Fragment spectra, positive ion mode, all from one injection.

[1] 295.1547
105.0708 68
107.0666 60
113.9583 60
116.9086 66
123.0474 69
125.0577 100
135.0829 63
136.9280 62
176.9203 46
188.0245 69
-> Fragments with one fitting formula: 105.0708 C8H9+. RT 6.6 min.

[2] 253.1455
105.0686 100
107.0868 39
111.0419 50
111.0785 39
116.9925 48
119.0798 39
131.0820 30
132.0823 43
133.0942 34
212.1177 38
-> Losses from the precursor: C6H10O4 to 107.0868. RT 6.8 min.

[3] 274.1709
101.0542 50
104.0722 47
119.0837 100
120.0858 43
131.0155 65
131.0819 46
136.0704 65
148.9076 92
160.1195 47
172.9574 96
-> No annotation. RT 6.8 min.

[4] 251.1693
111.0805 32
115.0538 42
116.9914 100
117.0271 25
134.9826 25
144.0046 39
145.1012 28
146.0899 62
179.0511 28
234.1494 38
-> No confident match or formula. RT 7.1 min.

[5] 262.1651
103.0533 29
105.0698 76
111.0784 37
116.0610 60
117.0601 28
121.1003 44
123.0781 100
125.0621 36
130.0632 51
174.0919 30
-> Not annotated. RT 7.2 min.

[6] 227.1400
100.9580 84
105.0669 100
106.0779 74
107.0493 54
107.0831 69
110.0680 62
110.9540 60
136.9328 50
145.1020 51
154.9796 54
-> Fragments with one fitting formula: 145.1020 C11H13+. RT 7.2 min.

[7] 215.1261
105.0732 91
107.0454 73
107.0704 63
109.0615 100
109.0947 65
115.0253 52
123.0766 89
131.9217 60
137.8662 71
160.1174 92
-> Fragments with one fitting formula: 107.0704 C4H11O3+. RT 7.3 min.

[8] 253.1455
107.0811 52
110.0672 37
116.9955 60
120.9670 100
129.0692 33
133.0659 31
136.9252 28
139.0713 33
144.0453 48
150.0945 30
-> Tentative composition C14H21O4+. The call may need more than this one scan. Much of the strong signal is not assigned to this ion. RT 7.4 min.

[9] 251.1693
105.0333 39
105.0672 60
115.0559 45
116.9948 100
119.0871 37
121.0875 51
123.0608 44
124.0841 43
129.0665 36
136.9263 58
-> No annotation. RT 7.6 min.

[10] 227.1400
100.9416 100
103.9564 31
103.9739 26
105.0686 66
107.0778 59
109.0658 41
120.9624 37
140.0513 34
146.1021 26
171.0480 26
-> Tentative composition C11H19N2O3+. Another ion of the same compound would help confirm this. Much of the strong signal is not assigned to this ion. RT 7.7 min.

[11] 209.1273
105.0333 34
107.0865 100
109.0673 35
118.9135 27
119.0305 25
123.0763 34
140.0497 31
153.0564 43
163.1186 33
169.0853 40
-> Unknown. RT 7.9 min.

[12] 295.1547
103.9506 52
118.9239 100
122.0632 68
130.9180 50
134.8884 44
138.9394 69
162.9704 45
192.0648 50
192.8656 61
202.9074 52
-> Unknown. RT 8.0 min.

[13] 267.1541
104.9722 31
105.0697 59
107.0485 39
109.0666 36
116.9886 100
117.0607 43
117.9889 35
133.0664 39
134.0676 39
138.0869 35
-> Fragments with one fitting formula: 105.0697 C8H9+. RT 8.0 min.

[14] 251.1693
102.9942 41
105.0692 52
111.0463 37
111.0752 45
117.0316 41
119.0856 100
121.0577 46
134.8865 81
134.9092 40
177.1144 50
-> No annotation. RT 8.1 min.

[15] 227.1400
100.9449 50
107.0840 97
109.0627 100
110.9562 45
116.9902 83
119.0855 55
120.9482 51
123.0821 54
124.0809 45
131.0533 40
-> Fragments with one fitting formula: 119.0855 C9H11+. RT 8.4 min.

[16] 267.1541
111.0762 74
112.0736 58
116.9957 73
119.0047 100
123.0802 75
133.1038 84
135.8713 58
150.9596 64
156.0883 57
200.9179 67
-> Unknown. RT 8.5 min.

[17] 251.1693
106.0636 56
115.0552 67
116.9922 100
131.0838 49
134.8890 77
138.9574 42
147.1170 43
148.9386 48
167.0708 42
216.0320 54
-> No annotation. RT 8.7 min.

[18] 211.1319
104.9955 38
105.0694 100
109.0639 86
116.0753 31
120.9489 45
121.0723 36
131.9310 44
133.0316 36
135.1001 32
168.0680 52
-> Tentative composition C10H20NaO3+. This scan alone may not settle the call. Much of the strong signal is not assigned to this ion. RT 8.7 min.

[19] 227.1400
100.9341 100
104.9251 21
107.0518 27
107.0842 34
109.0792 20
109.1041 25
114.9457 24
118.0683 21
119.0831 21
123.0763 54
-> No confident match or formula. RT 8.7 min.

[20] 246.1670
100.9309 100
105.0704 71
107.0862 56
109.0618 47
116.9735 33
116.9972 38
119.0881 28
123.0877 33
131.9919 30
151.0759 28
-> Unassigned. RT 8.9 min.

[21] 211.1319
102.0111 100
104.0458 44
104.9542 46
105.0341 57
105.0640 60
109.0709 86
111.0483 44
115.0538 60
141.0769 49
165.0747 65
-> Tentative composition C10H20NaO3+. This scan alone may not settle the call. Much of the strong signal is not assigned to this ion. RT 9.0 min.

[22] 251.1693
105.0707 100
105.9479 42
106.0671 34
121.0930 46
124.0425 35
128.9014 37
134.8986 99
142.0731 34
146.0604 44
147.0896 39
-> Unknown. RT 9.5 min.

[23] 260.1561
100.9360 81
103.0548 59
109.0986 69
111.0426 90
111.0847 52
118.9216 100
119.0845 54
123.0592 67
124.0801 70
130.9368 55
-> Unassigned. RT 9.5 min.

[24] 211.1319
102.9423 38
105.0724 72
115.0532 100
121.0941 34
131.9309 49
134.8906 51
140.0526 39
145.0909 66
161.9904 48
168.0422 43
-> No confident match or formula. RT 9.6 min.

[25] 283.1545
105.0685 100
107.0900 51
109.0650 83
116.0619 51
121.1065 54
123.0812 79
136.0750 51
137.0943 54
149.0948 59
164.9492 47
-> C15H23O5+; most likely C15H22O5 as [M+H]+. No structure assigned. Much of the strong signal is not assigned to this ion. RT 9.9 min.

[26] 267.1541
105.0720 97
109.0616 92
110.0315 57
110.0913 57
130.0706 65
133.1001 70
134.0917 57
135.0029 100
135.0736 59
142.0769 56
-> Unassigned. RT 9.9 min.

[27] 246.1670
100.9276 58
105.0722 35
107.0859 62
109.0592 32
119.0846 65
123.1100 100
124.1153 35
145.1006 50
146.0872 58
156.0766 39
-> No annotation. RT 10.0 min.

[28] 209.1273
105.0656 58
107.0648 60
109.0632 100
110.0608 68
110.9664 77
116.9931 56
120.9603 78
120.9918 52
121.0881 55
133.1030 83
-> The ion at 105.0656 would be the monomer if this is a proton-bound dimer. Fragments with one fitting formula: 110.0608 C6H8NO+, 105.0656 C3H9N2O2+. RT 10.1 min.

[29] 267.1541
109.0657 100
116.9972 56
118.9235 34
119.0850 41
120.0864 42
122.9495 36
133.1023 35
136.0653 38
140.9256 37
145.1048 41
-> Fragments with one fitting formula: 133.1023 C10H13+, 109.0657 C7H9O+. RT 10.2 min.

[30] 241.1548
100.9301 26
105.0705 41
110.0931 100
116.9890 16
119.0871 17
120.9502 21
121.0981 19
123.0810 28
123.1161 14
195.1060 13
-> Tentative composition C12H21N2O3+. This scan alone may not settle the call. Much of the strong signal is not assigned to this ion. RT 10.3 min.

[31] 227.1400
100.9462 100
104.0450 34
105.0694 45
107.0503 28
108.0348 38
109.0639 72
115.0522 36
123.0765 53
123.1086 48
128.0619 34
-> Fragments with one fitting formula: 105.0694 C8H9+. RT 10.4 min.

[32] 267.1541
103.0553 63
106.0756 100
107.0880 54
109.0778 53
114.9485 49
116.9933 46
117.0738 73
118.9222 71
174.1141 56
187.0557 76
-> Fragments with one fitting formula: 103.0553 C8H7+. RT 10.5 min.

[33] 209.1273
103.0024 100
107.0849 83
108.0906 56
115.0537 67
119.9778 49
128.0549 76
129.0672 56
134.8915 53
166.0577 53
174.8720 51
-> Fragments with one fitting formula: 107.0849 C8H11+. RT 10.8 min.

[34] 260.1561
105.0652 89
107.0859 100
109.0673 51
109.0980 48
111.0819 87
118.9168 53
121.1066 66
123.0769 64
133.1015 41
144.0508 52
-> Fragments with one fitting formula: 105.0652 C3H9N2O2+. RT 10.9 min.

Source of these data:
Listed for the study as a whole: rat, mouse
Mass spectrometer: 6530 QTOF/MS
Preparation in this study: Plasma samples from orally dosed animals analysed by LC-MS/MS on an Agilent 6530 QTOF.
Material: plasma
Time: 2 h
Project: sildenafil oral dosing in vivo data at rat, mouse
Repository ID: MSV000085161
